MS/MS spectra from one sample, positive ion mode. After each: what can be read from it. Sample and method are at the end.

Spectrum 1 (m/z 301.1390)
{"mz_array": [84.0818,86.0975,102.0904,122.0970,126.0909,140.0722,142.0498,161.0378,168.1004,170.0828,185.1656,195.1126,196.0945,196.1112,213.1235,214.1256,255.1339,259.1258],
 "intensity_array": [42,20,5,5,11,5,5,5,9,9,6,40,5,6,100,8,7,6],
 "annotation": ["","","C5H12NO+","C8H12N+","C7H12NO+","","C6H8NO3+","","","","C10H21N2O+","C10H15N2O2+","","","C10H17N2O3+","","C12H19N2O4+",""]}
Which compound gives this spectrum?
Likely formula C13H20N2O6 ([M+H]+, ion C13H21N2O6+). Class: Carboxylic acids and derivatives. Eluted at 0.8 min.
Candidates for C13H20N2O6 [M+H]+, with the chance of each: CC(=O)NC(CCCCN1C(=O)CCC1C(=O)O)C(=O)O (in silico) (9%) | CC(=O)NC(CCCCN1CC(C(=O)O)CC1=O)C(=O)O (6%) | not listed (85%)

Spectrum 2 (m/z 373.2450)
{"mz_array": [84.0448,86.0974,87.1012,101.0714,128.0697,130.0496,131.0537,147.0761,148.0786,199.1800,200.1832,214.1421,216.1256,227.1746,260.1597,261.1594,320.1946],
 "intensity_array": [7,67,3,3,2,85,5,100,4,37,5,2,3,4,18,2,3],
 "annotation": ["C4H6NO+","","","","","C5H8NO3+","","C5H11N2O3+","","C11H23N2O+","","","","C12H23N2O2+","C11H22N3O4+","",""]}
Identity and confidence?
Tentatively Ile-Ile-Gln, CCC(C)C(N)C(=O)NC(C(=O)NC(CCC(N)=O)C(=O)O)C(C)CC or a related isomer (C17H32N4O5, [M+H]+). Class: Polypeptides. Eluted at 0.8 min.
Candidates for C17H32N4O5 [M+H]+, with the chance of each: Leu-Leu-Gln, CC(C)CC(N)C(=O)NC(CC(C)C)C(=O)NC(CCC(N)=O)C(=O)O (12%) | Ile-Ile-Gln, CCC(C)C(N)C(=O)NC(C(=O)NC(CCC(N)=O)C(=O)O)C(C)CC (9%) | Leu-Ile-Gln, CCC(C)C(NC(=O)C(N)CC(C)C)C(=O)NC(CCC(N)=O)C(=O)O (8%) | Ile-Leu-Gln, CCC(C)C(N)C(=O)NC(CC(C)C)C(=O)NC(CCC(N)=O)C(=O)O (7%) | not listed (64%)

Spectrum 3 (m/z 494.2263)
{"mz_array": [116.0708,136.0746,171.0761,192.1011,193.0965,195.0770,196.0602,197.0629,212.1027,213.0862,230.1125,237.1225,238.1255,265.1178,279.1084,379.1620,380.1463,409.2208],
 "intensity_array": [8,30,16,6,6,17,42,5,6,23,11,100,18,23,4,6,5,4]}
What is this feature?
Small ions: 171.0761 C7H11N2O3+, 116.0708 C5H10NO2+. Eluted at 0.8 min.

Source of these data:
Source given for the study: food metagenome
Acquired on: maXis
Extract: ethanol
Method: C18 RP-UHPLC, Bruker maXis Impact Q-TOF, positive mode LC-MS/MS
Material: food and beverage
Data set: Global Foodomics dataset 3500
Keywords: food
Repository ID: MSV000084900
